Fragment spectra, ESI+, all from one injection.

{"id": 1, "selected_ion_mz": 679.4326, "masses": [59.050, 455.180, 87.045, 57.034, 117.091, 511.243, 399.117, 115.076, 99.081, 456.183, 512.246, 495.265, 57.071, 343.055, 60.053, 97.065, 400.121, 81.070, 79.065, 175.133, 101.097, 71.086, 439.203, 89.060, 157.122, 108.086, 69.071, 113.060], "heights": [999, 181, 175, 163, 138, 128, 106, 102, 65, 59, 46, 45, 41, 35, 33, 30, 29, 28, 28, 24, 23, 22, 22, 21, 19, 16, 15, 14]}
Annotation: Low-mass fragments fit 117.091 C6H13O2+, 115.076 C6H11O2+, 99.081 C6H11O+, 87.045 C4H7O2+, 59.050 C3H7O+, 57.034 C3H5O+. It comes off at 61.2 min.

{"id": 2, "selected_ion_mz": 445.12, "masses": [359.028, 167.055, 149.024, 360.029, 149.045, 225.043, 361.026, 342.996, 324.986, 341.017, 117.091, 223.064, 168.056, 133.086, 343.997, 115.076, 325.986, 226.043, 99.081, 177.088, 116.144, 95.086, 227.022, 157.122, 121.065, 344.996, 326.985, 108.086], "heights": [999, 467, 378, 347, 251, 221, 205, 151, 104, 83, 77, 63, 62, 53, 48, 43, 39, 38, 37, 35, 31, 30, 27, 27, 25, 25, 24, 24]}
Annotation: Reads as siloxane background ion. Estimated probability 0.95. It comes off at 61.2 min.

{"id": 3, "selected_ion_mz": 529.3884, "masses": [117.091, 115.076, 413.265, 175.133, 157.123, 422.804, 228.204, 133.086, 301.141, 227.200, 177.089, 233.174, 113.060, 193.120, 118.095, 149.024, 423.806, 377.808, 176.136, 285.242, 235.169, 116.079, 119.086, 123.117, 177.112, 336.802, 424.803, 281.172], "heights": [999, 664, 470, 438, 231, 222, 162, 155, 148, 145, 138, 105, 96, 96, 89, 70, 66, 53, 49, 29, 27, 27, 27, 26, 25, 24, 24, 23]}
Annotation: Low-mass fragments fit 117.091 C6H13O2+, 115.076 C6H11O2+, 113.060 C6H9O2+. It comes off at 61.2 min.

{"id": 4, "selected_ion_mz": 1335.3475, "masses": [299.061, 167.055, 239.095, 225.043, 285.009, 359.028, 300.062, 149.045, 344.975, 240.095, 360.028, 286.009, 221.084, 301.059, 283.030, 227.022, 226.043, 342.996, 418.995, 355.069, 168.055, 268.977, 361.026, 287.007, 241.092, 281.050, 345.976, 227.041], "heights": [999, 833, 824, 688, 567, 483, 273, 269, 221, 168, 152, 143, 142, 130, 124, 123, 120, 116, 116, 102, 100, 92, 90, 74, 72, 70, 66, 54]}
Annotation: Reads as siloxane background ion. Estimated probability 0.95. It comes off at 61.2 min.

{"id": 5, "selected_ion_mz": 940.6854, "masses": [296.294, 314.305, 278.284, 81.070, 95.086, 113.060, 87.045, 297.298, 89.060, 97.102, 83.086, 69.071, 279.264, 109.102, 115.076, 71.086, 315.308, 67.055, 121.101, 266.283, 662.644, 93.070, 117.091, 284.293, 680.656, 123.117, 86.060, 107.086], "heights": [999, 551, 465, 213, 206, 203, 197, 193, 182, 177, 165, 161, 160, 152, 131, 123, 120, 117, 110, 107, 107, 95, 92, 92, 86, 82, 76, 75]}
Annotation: Low-mass fragments fit 123.117 C9H15+, 121.101 C9H13+, 113.060 C6H9O2+, 109.102 C8H13+, 107.086 C8H11+, 97.102 C7H13+, 95.086 C7H11+, 93.070 C7H9+, 89.060 C4H9O2+, 87.045 C4H7O2+, 86.060 C4H8NO+, 83.086 C6H11+, 81.070 C6H9+, 71.086 C5H11+, 69.071 C5H9+, 67.055 C5H7+. Often a marker: 89.060 (polyethylene glycol unit); isomers are possible. It comes off at 61.3 min.

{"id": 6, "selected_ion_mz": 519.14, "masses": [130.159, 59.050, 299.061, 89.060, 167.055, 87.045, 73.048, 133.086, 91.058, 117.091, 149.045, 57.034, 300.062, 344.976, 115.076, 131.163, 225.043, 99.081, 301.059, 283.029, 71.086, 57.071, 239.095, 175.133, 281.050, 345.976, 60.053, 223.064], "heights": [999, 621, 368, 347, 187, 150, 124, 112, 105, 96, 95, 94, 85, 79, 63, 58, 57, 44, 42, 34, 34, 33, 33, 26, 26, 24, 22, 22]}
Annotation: Low-mass fragments fit 130.159 C8H20N+, 117.091 C6H13O2+, 115.076 C6H11O2+, 89.060 C4H9O2+, 87.045 C4H7O2+, 59.050 C3H7O+, 57.034 C3H5O+. Often a marker: 89.060 (polyethylene glycol unit); isomers are possible. It comes off at 61.3 min.

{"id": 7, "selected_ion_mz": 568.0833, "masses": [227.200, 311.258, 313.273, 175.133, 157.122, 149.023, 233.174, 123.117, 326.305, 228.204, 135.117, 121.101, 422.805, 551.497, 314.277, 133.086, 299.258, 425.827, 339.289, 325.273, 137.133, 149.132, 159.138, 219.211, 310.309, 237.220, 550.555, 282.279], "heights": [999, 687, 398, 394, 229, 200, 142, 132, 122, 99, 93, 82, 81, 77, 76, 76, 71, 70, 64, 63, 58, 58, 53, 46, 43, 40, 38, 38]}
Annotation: Low-mass fragments fit 137.133 C10H17+, 123.117 C9H15+, 121.101 C9H13+. It comes off at 61.3 min.

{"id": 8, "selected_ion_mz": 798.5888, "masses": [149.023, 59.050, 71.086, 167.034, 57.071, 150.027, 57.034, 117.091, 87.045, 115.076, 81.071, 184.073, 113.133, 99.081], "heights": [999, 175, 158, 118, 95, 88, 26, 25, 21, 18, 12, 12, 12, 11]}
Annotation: Low-mass fragments fit 71.086 C5H11+, 59.050 C3H7O+, 57.071 C4H9+. It comes off at 61.3 min.

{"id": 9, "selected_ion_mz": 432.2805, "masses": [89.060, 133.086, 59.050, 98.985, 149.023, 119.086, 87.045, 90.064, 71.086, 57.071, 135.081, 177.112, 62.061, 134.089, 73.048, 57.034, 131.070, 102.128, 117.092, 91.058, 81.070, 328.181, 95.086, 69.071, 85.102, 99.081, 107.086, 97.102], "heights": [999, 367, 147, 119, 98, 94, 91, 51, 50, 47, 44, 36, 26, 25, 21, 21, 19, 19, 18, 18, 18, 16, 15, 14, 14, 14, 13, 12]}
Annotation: Low-mass fragments fit 119.086 C9H11+, 89.060 C4H9O2+, 87.045 C4H7O2+, 71.086 C5H11+, 59.050 C3H7O+. Often a marker: 89.060 (polyethylene glycol unit); isomers are possible. It comes off at 61.4 min.

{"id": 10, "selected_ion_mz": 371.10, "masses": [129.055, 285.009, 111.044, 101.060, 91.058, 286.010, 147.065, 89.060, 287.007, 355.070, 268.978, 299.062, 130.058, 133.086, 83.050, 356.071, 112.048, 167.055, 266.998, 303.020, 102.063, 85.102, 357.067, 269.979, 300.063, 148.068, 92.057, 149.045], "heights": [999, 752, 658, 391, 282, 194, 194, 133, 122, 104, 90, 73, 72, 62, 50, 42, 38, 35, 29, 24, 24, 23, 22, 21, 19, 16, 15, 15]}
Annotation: Reads as siloxane background ion. This scan alone may not settle the call. Estimated probability 0.93. It comes off at 61.4 min.

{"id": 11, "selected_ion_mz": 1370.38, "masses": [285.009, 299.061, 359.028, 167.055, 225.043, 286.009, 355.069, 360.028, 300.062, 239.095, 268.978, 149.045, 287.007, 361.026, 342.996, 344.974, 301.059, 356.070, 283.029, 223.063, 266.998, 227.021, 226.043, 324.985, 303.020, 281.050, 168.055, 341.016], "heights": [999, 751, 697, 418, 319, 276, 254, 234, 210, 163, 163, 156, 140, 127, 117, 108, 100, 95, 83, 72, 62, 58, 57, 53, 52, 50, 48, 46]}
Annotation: Reads as siloxane background ion. Estimated probability 0.95. It comes off at 61.4 min.

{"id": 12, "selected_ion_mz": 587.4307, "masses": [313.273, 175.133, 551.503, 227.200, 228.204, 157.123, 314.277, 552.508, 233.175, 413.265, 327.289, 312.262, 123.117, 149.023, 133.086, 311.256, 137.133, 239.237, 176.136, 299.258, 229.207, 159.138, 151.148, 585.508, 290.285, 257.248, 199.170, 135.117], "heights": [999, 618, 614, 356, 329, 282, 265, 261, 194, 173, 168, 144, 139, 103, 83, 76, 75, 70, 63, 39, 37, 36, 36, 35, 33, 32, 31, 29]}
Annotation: Low-mass fragments fit 137.133 C10H17+, 123.117 C9H15+. It comes off at 61.4 min.

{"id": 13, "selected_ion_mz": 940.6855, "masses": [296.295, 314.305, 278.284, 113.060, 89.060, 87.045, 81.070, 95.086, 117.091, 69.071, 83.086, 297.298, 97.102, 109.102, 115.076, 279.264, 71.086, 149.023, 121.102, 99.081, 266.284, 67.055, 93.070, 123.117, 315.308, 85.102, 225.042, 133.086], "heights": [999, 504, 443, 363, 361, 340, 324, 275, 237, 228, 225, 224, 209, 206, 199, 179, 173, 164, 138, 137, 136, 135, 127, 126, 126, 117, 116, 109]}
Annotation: Low-mass fragments fit 123.117 C9H15+, 121.102 C9H13+, 117.091 C6H13O2+, 115.076 C6H11O2+, 113.060 C6H9O2+, 109.102 C8H13+, 99.081 C6H11O+, 97.102 C7H13+, 95.086 C7H11+, 93.070 C7H9+, 89.060 C4H9O2+, 87.045 C4H7O2+, 85.102 C6H13+, 83.086 C6H11+, 81.070 C6H9+, 71.086 C5H11+, 69.071 C5H9+, 67.055 C5H7+. Often a marker: 89.060 (polyethylene glycol unit); isomers are possible. It comes off at 61.4 min.

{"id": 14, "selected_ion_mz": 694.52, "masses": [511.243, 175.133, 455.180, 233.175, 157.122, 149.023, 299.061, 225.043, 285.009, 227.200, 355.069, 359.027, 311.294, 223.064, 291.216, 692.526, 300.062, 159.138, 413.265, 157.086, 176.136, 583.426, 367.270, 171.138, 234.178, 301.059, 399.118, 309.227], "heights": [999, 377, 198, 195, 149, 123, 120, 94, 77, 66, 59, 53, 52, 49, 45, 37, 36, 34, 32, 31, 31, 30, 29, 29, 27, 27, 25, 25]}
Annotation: Reads as siloxane background ion. This scan alone may not settle the call. Estimated probability 0.93. It comes off at 61.5 min.

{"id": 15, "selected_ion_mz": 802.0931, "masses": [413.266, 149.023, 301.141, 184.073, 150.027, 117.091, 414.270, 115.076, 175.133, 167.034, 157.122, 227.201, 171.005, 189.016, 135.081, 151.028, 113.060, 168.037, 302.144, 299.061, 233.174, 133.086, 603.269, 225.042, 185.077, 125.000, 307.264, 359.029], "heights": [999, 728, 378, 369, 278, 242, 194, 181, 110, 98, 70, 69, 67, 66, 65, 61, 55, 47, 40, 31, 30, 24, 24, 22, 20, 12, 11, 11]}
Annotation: Low-mass fragments fit 117.091 C6H13O2+, 115.076 C6H11O2+, 113.060 C6H9O2+. It comes off at 61.5 min.

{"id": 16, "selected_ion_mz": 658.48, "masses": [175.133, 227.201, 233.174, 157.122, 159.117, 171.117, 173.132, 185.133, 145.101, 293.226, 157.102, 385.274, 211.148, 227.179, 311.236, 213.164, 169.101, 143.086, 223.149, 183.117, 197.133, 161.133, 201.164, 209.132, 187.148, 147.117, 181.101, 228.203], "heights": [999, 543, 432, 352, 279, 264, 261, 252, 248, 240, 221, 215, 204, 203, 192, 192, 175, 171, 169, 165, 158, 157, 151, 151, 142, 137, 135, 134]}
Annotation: Low-mass fragments fit 157.102 C12H13+, 147.117 C11H15+, 143.086 C11H11+. It comes off at 61.5 min.

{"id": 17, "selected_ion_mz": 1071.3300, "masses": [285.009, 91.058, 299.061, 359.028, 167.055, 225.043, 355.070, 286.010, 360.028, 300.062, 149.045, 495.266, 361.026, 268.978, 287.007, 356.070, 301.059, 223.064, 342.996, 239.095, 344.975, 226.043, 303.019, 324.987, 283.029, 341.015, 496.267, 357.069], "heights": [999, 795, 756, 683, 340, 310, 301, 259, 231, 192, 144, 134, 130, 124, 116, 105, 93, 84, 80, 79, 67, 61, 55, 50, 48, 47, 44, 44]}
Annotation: Reads as siloxane background ion. Estimated probability 0.95. It comes off at 61.5 min.

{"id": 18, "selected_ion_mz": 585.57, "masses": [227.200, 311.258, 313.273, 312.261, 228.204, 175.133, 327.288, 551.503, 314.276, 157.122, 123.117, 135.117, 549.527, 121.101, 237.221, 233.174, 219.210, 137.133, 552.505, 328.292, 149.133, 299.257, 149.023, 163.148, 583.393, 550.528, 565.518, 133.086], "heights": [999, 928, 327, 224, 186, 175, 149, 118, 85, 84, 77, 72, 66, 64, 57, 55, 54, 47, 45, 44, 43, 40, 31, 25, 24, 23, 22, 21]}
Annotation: Low-mass fragments fit 123.117 C9H15+, 121.101 C9H13+. It comes off at 61.5 min.

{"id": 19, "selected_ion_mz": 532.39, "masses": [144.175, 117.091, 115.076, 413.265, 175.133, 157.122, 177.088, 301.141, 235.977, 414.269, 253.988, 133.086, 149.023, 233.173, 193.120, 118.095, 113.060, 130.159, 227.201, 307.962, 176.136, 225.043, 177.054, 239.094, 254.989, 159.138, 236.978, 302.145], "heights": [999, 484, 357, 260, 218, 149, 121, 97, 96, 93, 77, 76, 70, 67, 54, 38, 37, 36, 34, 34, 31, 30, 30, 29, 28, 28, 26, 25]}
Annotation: Low-mass fragments fit 117.091 C6H13O2+, 115.076 C6H11O2+. It comes off at 61.5 min.

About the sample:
Organism or sample type: Theonella swinhoei
MS platform: Q Exactive
Study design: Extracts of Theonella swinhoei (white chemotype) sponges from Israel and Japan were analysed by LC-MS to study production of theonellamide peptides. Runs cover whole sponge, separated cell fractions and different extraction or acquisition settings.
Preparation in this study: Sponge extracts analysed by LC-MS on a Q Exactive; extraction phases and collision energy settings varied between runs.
Title: Theonella swinhoei (white chemotype)
